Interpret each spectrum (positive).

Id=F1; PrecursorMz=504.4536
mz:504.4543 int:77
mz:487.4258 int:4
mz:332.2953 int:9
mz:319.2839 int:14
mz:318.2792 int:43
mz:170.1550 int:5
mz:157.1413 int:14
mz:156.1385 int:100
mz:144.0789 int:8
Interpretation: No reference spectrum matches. Tentative formulas, best first: C31H58N3O2+ 0.67. The first would be C31H57N3O2 as [M+H]+. Under C31H58N3O2+: assigned ions: 487.4258 C31H55N2O2+, 332.2953 C22H38NO+, 318.2792 C21H36NO+, 156.1385 C9H18NO+. Eluted at 410 s.

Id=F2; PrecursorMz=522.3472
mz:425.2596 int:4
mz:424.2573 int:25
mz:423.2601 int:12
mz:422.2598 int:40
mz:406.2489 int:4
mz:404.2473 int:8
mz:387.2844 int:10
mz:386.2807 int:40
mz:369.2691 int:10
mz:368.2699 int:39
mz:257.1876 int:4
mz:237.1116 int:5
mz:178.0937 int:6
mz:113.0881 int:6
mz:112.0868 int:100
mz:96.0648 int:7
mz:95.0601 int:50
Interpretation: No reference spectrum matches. Formula: undetermined. Small ions: 112.0868 C5H10N3+, 95.0601 C5H7N2+. Eluted at 422 s.

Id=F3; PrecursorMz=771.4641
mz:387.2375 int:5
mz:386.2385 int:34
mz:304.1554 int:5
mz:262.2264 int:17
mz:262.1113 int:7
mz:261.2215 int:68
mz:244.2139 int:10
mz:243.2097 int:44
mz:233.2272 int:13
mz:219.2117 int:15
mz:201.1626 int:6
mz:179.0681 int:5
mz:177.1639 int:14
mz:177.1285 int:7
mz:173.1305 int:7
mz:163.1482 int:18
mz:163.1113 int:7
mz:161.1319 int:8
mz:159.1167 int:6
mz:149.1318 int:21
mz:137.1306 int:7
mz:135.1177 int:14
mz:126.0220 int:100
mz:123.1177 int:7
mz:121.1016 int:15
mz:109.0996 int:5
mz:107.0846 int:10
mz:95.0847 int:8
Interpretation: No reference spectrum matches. Formula: undetermined. Small ions: 163.1482 C12H19+, 163.1113 C11H15O+, 161.1319 C12H17+, 159.1167 C12H15+, 149.1318 C11H17+, 121.1016 C9H13+. Eluted at 424 s.

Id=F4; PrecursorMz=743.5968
mz:394.2804 int:11
mz:393.3143 int:7 <C28H41O+>
mz:374.3094 int:7
mz:373.3046 int:22
mz:372.3011 int:100 <C23H38N3O+>
mz:325.1648 int:5 <C18H21N4O2+>
mz:267.1186 int:9
mz:211.0934 int:6 <C7H11N6O2+>
mz:137.0571 int:6
mz:112.0867 int:10 <C5H10N3+>
mz:95.0586 int:5
Interpretation: Tentative composition C46H75N6O2+. This ion alone may not settle the call. Estimated probability 0.58. Eluted at 377 s.

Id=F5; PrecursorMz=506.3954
mz:506.3958 int:65 <C29H52N3O4+ precursor>
mz:489.3702 int:12
mz:445.2778 int:8
mz:444.3668 int:9
mz:443.3646 int:8
mz:361.2994 int:7
mz:360.2938 int:13
mz:275.2017 int:4
mz:246.1831 int:22
mz:230.1597 int:17
mz:229.1544 int:92 <C11H21N2O3+>
mz:228.1701 int:12 <C11H22N3O2+>
mz:184.1360 int:11
mz:183.1501 int:10
mz:166.1256 int:4
mz:147.1131 int:17 <C6H15N2O2+>
mz:131.0879 int:5
mz:130.0853 int:40 <C6H12NO2+>
mz:121.0995 int:4
mz:101.0791 int:7
mz:101.0615 int:13
mz:100.0749 int:100 <C5H10NO+>
mz:84.0815 int:16 <C5H10N+>
Interpretation: Tentative composition C29H52N3O4+. Estimated probability 0.52. Eluted at 379 s.

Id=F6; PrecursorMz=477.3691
mz:349.3211 int:10 <C22H41N2O+>
mz:333.2976 int:24
mz:332.2954 int:100 <C22H38NO+>
mz:217.1558 int:9
mz:200.1296 int:13 <C13H16N2+•>
mz:163.1474 int:4 <C12H19+>
Interpretation: C28H49N2O4+; most likely C28H48N2O4 as [M+H]+. No structure assigned. Estimated probability 0.71. Eluted at 440 s.

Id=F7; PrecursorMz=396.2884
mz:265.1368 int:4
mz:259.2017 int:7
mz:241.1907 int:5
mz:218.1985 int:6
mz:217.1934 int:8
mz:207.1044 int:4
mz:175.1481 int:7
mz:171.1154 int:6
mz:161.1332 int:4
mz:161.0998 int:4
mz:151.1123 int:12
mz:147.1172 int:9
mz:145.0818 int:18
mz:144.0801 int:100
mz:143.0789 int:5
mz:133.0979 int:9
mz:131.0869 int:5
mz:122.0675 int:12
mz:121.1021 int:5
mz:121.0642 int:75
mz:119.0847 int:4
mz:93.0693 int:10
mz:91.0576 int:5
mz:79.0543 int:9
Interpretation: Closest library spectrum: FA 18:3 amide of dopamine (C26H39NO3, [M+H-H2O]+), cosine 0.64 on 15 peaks; too weak to name it. Tentative formulas, best first: C19H43NO5P+ 0.39. Small ions: 147.1172 C11H15+, 144.0801 C10H10N+, 93.0693 C7H9+, 79.0543 C6H7+. Eluted at 425 s.

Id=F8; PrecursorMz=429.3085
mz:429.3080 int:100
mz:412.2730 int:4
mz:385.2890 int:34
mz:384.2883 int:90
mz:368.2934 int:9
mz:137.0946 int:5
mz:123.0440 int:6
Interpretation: Ion formula C24H42N2NaO3+; adduct and structure open. This ion alone may not settle the call. Eluted at 380 s.

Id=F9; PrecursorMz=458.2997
mz:458.2995 int:100 <C24H41N3NaO4+ precursor>
mz:443.2763 int:3
mz:442.2773 int:4
mz:441.2728 int:41 <C24H38N2NaO4+ (NH3 lost)>
mz:415.2943 int:7
mz:398.2876 int:3
mz:397.2880 int:3
mz:318.2794 int:6 <C21H36NO+>
mz:198.0845 int:32 <C6H13N3NaO3+>
mz:181.0584 int:5 <C6H10N2NaO3+>
mz:180.0785 int:3 <C11H11NNa+>
mz:155.0826 int:3
mz:154.0655 int:3
mz:153.0629 int:16 <C5H10N2NaO2+>
mz:152.0799 int:28 <C5H11N3NaO+>
mz:138.0525 int:6 <C5H9NNaO2+>
mz:137.0635 int:5
mz:125.0600 int:2 <C7H9O2+>
mz:79.0543 int:3 <C6H7+>
Interpretation: Tentative composition C24H41N3NaO4+. Estimated probability 0.88. Eluted at 414 s.

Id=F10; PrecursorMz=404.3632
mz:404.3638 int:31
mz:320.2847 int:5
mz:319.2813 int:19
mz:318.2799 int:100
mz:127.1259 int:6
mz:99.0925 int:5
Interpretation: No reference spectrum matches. Tentative formulas, best first: C25H46N3O+ 0.13. Eluted at 390 s.

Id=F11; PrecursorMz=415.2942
mz:415.2925 int:100 <C23H40N2NaO3+ precursor>
mz:371.2762 int:18
mz:370.2708 int:50 <C22H37NNaO2+ (CH3NO lost)>
mz:156.0771 int:26
mz:117.0737 int:6
mz:110.0704 int:26
mz:95.0852 int:5 <C7H11+>
Interpretation: Tentatively the lipid FA 18:3 amide of ornithine (C23H40N2O3, [M+Na]+). This ion alone may not settle the call. Estimated probability 0.55. Eluted at 375 s.

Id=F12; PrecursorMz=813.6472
mz:408.3318 int:27
mz:407.3269 int:100 <C24H43N2O3+>
mz:344.2957 int:12
mz:147.1132 int:9 <C6H15N2O2+>
mz:130.0849 int:4
mz:84.0807 int:13 <C5H10N+>
Interpretation: Tentatively the lipid FA 18:3 amide of lysine (C24H42N2O3, [2M+H]+). This ion alone may not settle the call. Estimated probability 0.64. Eluted at 380 s.

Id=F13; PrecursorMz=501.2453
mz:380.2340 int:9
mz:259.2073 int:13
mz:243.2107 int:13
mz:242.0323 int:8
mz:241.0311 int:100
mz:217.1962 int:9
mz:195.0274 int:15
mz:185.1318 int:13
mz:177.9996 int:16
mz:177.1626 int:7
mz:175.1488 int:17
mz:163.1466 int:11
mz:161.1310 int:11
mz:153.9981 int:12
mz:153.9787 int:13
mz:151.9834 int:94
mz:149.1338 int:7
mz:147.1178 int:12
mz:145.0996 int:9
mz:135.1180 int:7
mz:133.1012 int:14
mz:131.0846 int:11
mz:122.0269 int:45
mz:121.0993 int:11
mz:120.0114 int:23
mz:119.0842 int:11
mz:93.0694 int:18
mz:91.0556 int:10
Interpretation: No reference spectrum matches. Formula: undetermined. Small ions: 133.1012 C10H13+, 93.0694 C7H9+. Eluted at 386 s.

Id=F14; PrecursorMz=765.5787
mz:395.2867 int:25
mz:394.2838 int:100 <C25H36N3O+>
mz:373.3051 int:10
mz:372.3015 int:34
Interpretation: C46H74N6NaO2+; most likely C23H37N3O as [2M+Na]+. No structure assigned. Likely class: Fatty Acyls. This ion alone may not settle the call. Estimated probability 0.90. Eluted at 375 s.

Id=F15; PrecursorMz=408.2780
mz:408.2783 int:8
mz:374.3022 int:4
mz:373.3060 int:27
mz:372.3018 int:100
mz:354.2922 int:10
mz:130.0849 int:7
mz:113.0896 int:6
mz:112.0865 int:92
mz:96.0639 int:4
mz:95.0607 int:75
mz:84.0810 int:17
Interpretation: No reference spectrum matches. Formula: undetermined. Small ions: 112.0865 C5H10N3+, 95.0607 C5H7N2+, 84.0810 C5H10N+. Eluted at 384 s.

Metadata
Instrument: maXis
Material: synthetic N-acyl amide mixture from C18:3 fatty acid
Run type: standard
Method: LC-MS/MS positive mode, maXis Q-ToF
Study: Synthetic mixtures of acyl amides
